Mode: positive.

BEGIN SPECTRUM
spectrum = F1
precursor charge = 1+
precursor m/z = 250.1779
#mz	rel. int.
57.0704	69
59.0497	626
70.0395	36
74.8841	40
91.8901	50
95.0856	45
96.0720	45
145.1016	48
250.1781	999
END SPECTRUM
Tentatively 13-aminotridec-8-enoic acid, NCCCCC=CCCCCCCC(=O)O or a related isomer (C13H25NO2, [M+Na]+). Likely class: Fatty Acyls. Another ion of the same compound would help confirm this. (p = 0.62). Observed at 4.1 min.
Annotated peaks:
  57.0704 C4H9+
  59.0497 C3H7O+
  95.0856 C7H11+
  145.1016 C11H13+
  250.1781 C13H25NNaO2+ precursor

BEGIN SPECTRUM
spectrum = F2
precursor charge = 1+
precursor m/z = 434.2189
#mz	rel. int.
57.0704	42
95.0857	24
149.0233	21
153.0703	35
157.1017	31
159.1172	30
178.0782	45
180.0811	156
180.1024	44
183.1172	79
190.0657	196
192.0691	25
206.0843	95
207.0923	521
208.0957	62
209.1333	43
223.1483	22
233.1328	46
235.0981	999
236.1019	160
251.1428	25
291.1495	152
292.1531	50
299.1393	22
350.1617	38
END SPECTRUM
Ion formula C24H28N5O3+; adduct and structure open. (p = 0.95). Observed at 3.9 min.
Ranked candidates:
  Valeryl-4-hydroxyvalsartan, CC(O)CCC(=O)N(Cc1ccc(-c2ccccc2-c2nn[nH]n2)cc1)C(C(=O)O)C(C)C as [M+H-H2O]+, p=0.30
  C=CCCC(=O)N(Cc1ccc(-c2ccccc2-c2nn[nH]n2)cc1)C(C(=O)O)C(C)C as [M+H]+, p=0.27
  something else, p=0.43
Annotated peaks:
  57.0704 C4H9+
  180.0811 C13H10N+
  180.1024 C10H14NO2+
  183.1172 C14H15+
  190.0657 C14H8N+
  207.0923 C14H11N2+
  209.1333 C16H17+
  233.1328 C18H17+
  235.0981 C14H11N4+
  291.1495 C19H19N2O+

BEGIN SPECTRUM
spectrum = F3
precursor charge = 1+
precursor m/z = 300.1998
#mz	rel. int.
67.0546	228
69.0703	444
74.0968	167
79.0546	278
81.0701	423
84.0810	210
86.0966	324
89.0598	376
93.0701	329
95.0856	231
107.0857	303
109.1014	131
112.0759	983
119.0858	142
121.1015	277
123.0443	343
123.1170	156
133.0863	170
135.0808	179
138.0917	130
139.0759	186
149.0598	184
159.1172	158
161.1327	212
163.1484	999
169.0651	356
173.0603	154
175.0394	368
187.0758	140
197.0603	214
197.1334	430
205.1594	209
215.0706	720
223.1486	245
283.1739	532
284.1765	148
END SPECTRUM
Best ion formula, uncertain: C16H30NO2S+. (p = 0.78). Observed at 4.1 min.
Annotated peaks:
  67.0546 C5H7+
  69.0703 C5H9+
  74.0968 C4H12N+
  79.0546 C6H7+
  81.0701 C6H9+
  84.0810 C5H10N+
  86.0966 C5H12N+
  93.0701 C7H9+
  95.0856 C7H11+
  107.0857 C8H11+
  109.1014 C8H13+
  112.0759 C6H10NO+
  119.0858 C9H11+
  121.1015 C9H13+
  123.0443 C7H7O2+
  123.1170 C9H15+
  135.0808 C9H11O+
  138.0917 C8H12NO+
  139.0759 C8H11O2+
  149.0598 C9H9O2+
  159.1172 C12H15+
  161.1327 C12H17+
  163.1484 C12H19+
  205.1594 C14H21O+ (loss of C2H9NOS)
  283.1739 C16H27O2S+ (loss of NH3)

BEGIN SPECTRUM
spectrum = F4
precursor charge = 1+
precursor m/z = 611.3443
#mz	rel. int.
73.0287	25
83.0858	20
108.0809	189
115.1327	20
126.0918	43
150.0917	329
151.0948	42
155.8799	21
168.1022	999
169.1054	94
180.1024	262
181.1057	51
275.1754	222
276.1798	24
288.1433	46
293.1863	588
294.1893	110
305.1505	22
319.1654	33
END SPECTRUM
Best ion formula, uncertain: C33H47N4O7+. Likely class: Tetrapyrroles and derivatives. (p = 0.85). Observed at 3.9 min.
Annotated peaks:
  108.0809 C7H10N+
  126.0918 C7H12NO+
  150.0917 C9H12NO+
  168.1022 C9H14NO2+
  180.1024 C10H14NO2+
  275.1754 C16H23N2O2+
  293.1863 C16H25N2O3+

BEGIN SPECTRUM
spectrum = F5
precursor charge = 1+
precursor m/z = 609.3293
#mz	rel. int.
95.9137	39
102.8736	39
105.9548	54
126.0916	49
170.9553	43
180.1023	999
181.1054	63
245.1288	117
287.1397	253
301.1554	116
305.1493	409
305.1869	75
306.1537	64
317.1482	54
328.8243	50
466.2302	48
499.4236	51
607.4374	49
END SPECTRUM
C33H45N4O7+; most likely C33H44N4O7 as [M+H]+. No structure assigned. Likely class: Tetrapyrroles and derivatives. (p = 0.71). Observed at 4.0 min.
Ranked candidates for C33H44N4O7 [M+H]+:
  CCC1=C(C)C(Cc2[nH]c(Cc3[nH]c(CC4NC(=O)C(C)=C4CCO)c(C)c3CCC(=O)O)c(CCC(=O)O)c2C)NC1=O, p=0.13
  something else, p=0.87
Annotated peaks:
  126.0916 C7H12NO+
  180.1023 C10H14NO2+
  245.1288 C14H17N2O2+
  287.1397 C16H19N2O3+
  301.1554 C17H21N2O3+
  305.1493 C16H21N2O4+
  305.1869 C17H25N2O3+

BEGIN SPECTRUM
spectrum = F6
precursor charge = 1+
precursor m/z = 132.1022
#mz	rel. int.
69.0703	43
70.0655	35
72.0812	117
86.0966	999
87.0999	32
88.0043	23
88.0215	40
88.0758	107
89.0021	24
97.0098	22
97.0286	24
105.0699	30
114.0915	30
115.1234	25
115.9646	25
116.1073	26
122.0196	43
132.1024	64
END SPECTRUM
Tentatively Leucine, CC(C)CC(N)C(=O)O or a related isomer (C6H13NO2, [M+H]+). (p = 0.69). Observed at 4.0 min.
Ranked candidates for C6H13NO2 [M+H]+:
  Leucine, CC(C)CC(N)C(=O)O, p=0.69
  Isoleucine, CCC(C)C(N)C(=O)O, p=0.05
  something else, p=0.26
Annotated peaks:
  69.0703 C5H9+ (loss of CH5NO2)
  72.0812 C4H10N+ (loss of C2H4O2)
  86.0966 C5H12N+ (loss of CH2O2)
  88.0758 C4H10NO+ (loss of C2H4O)
  132.1024 C6H14NO2+ precursor

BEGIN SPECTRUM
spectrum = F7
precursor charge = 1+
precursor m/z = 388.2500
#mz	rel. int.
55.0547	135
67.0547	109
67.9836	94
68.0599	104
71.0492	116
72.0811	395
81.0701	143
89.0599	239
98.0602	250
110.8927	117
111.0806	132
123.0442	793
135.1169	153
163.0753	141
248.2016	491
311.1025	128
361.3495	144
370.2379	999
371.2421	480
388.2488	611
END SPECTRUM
C23H34NO4+; most likely C23H33NO4 as [M+H]+. No structure assigned. (p = 0.78). Observed at 4.1 min.
Annotated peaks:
  55.0547 C4H7+
  67.0547 C5H7+
  71.0492 C4H7O+
  72.0811 C4H10N+
  81.0701 C6H9+
  98.0602 C5H8NO+
  111.0806 C7H11O+
  123.0442 C7H7O2+
  135.1169 C10H15+
  163.0753 C10H11O2+
  248.2016 C16H26NO+
  370.2379 C23H32NO3+ (loss of H2O)
  388.2488 C23H34NO4+ precursor

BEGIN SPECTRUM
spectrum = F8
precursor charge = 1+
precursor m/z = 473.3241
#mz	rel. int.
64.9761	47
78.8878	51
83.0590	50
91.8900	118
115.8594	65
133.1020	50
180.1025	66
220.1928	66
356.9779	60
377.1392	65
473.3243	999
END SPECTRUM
Ion formula C27H46NaO5+; adduct and structure open. Another ion of the same compound would help confirm this. Observed at 4.1 min.

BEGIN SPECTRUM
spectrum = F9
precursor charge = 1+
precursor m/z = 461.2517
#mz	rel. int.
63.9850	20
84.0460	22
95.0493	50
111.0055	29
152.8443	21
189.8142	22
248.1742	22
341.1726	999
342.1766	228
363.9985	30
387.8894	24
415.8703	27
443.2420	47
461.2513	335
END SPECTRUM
Best ion formula, uncertain: C26H37O7+. A better scan would help confirm this. Observed at 3.9 min.

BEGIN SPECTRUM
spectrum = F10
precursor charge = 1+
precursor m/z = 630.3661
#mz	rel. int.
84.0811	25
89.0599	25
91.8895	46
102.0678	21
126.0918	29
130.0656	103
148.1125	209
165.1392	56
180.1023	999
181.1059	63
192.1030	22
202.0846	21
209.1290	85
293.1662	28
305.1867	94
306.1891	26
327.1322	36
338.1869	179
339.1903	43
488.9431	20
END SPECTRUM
Small ions: 165.1392 C10H17N2+, 148.1125 C10H14N+, 130.0656 C9H8N+. No confident formula. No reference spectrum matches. Observed at 3.9 min.

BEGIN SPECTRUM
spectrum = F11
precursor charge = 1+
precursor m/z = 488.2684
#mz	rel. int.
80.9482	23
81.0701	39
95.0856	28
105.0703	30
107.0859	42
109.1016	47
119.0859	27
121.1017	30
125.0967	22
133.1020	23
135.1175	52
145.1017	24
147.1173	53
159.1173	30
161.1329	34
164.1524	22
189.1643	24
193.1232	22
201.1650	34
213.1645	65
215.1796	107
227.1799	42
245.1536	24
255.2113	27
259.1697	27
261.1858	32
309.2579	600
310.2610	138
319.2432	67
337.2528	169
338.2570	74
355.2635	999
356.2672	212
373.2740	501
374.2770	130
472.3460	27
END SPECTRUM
C24H42NO7S+; most likely C24H38O7S as [M+NH4]+. No structure assigned. Observed at 4.1 min.

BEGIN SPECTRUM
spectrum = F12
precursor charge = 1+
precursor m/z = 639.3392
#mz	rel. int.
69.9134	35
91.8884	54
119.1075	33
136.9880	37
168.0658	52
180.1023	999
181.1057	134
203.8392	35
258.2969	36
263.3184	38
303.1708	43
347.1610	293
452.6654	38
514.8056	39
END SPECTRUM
C34H47N4O8+; most likely C34H46N4O8 as [M+H]+. No structure assigned. A better scan would help confirm this. (p = 0.72). Observed at 3.9 min.
Annotated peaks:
  168.0658 C8H10NO3+
  180.1023 C10H14NO2+
  303.1708 C17H23N2O3+
  347.1610 C18H23N2O5+

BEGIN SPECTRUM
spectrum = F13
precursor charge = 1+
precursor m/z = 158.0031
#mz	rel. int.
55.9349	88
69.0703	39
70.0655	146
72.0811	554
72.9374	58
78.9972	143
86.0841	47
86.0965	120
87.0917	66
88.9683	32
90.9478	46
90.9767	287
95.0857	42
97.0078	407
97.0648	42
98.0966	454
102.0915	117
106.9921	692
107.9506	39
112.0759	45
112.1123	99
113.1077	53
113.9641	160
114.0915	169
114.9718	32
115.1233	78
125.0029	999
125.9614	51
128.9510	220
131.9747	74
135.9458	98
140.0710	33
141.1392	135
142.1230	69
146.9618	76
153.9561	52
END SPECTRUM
No confident formula. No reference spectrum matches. Observed at 4.0 min.

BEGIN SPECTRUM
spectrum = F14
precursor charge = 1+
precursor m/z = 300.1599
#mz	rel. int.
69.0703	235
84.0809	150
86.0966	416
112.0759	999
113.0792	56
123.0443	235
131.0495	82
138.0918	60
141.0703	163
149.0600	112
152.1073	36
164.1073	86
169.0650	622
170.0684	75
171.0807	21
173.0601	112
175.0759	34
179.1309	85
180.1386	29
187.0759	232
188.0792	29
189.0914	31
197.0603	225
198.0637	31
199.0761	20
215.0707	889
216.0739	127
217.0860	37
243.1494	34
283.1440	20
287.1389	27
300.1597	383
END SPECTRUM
Tentatively O=C(C=CC=CC=Cc1ccc(O)c(O)c1)N1CCCCC1 (C18H21NO3, [M+H]+). (p = 0.56). Observed at 4.0 min.
Ranked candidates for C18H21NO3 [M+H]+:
  O=C(C=CC=CC=Cc1ccc(O)c(O)c1)N1CCCCC1, p=0.56
  something else, p=0.44
Annotated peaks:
  69.0703 C5H9+
  84.0809 C5H10N+
  86.0966 C5H12N+
  112.0759 C6H10NO+
  123.0443 C7H7O2+
  131.0495 C9H7O+
  138.0918 C8H12NO+
  141.0703 C11H9+
  149.0600 C9H9O2+
  164.1073 C10H14NO+
  169.0650 C12H9O+
  173.0601 C11H9O2+
  187.0759 C12H11O2+
  197.0603 C13H9O2+
  215.0707 C13H11O3+ (loss of C5H11N)
  300.1597 C18H22NO3+ precursor

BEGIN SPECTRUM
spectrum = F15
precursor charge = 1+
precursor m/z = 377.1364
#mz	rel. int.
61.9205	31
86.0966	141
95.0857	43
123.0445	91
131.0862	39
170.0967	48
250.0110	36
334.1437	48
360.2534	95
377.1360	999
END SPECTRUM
Small ions: 170.0967 C12H12N+, 131.0862 C10H11+, 123.0445 C7H7O2+, 95.0857 C7H11+, 86.0966 C5H12N+. No confident formula. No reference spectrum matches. Observed at 4.1 min.

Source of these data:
Organism or sample type: Homo sapiens
MS platform: Q Exactive
Preparation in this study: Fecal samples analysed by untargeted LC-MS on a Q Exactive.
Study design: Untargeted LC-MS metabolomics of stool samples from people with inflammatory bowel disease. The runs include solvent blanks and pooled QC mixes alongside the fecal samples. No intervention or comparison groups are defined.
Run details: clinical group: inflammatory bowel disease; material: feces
Project: IBD Stool Samples Metabolomics
